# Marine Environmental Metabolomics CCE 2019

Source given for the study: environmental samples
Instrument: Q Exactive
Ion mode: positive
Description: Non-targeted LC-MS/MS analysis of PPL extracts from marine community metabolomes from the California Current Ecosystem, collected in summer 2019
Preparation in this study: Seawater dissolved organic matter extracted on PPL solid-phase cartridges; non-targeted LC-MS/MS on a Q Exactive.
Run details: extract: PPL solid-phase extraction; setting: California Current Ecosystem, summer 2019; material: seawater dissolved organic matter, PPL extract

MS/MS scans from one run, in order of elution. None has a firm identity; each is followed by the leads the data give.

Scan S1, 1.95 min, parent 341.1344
234.1124 (15)(C13H16NO3+)  263.1013 (15)  277.1160 (19)  278.1018 (24)  295.1267 (23)  305.1105 (17)  306.0990 (21)(C15H16NO6+ (H2O + NH3 lost))  323.1230 (72)  324.1076 (40)  341.1339 (100)(C15H21N2O7+ precursor)
ID: Ion formula C15H21N2O7+; adduct and structure open.

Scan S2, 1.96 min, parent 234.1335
97.0653 (50)(C6H9O+)  111.0444 (34)(C6H7O2+)  124.0759 (34)(C7H10NO+)  125.0599 (100)(C7H9O2+)  128.0708 (51)(C6H10NO2+)  142.0863 (69)(C7H12NO2+ (C3H8O3 lost))  166.0863 (55)(C9H12NO2+ (CH8O3 lost))  184.0969 (55)(C9H14NO3+ (CH6O2 lost))  185.0445 (63)  202.1075 (35)(C9H16NO4+ (CH4O lost))
ID: [M+H]+ of C10H19NO5; a weak lead is N-(4-hydroxy-2,5-dimethoxy-6-methyloxan-3-yl)acetamide, COC1OC(C)C(OC)C(O)C1NC(C)=O or something close to it. Class: Organooxygen compounds.

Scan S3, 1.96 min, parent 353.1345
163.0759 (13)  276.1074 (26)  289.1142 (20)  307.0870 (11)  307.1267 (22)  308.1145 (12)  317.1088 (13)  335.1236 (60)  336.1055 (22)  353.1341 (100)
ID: Ion formula C16H21N2O7+; adduct and structure open. This scan alone may not settle the call.

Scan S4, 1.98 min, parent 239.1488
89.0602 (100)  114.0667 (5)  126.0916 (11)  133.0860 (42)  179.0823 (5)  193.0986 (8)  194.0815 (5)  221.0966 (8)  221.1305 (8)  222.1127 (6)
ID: By mass alone: 133.0860 C6H13O3+, 126.0916 C7H12NO+, 89.0602 C4H9O2+. Commonly read as 133.0860 (polyethylene glycol unit), 89.0602 (polyethylene glycol unit), though other structures fit.

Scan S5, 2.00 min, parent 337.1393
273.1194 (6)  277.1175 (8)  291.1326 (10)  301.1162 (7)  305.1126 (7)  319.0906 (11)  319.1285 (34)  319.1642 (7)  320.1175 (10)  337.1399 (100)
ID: Ion formula C16H21N2O6+; adduct and structure open. This scan alone may not settle the call.

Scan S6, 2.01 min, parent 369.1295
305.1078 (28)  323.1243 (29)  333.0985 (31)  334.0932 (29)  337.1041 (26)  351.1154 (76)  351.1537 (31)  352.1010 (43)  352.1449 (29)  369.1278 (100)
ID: Mass differences fit CH4O to 337.1041, H2O + NH3 to 334.0932, CH2O2 to 323.1243.

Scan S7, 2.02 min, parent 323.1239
83.0498 (8)(C5H7O+)  111.0443 (9)(C6H7O2+)  139.0392 (11)(C7H7O3+)  277.1183 (19)(C14H17N2O4+ (CH2O2 lost))  287.1022 (7)  291.0983 (12)(C14H15N2O5+ (CH4O lost))  305.1135 (36)(C15H17N2O5+ (H2O lost))  305.1502 (15)  306.0977 (8)(C15H16NO6+ (NH3 lost))  323.1248 (100)(C15H19N2O6+ precursor)
ID: Best ion formula, uncertain: C15H19N2O6+.

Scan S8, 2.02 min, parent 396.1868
84.0450 (21)(C4H6NO+)  126.0551 (45)(C6H8NO2+)  138.0550 (100)(C7H8NO2+)  144.0656 (27)(C6H10NO3+)  168.0656 (37)(C8H10NO3+)  186.0763 (21)(C8H12NO4+)  204.0863 (35)  218.1019 (22)  378.1166 (20)  379.1062 (23)
ID: [M+H]+ of C16H29NO10; a weak lead is COC1OC(C)C(OC2OC(CO)C(O)C(OC)C2NC(C)=O)C(O)C1O or something close to it. Class: Organooxygen compounds.
